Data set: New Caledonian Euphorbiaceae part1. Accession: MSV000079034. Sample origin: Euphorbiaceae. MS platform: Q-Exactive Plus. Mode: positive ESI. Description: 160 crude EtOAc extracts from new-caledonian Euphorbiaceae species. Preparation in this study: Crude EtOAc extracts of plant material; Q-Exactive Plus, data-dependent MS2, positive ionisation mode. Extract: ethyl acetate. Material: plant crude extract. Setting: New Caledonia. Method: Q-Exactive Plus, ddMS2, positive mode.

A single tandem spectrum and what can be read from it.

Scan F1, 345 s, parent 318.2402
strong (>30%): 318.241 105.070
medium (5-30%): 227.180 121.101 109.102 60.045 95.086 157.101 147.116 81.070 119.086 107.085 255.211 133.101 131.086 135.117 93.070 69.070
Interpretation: Fragments with one fitting formula: 135.117 C10H15+, 109.102 C8H13+, 107.085 C8H11+, 105.070 C8H9+, 95.086 C7H11+, 93.070 C7H9+, 81.070 C6H9+, 69.070 C5H9+, 60.045 C2H6NO+.
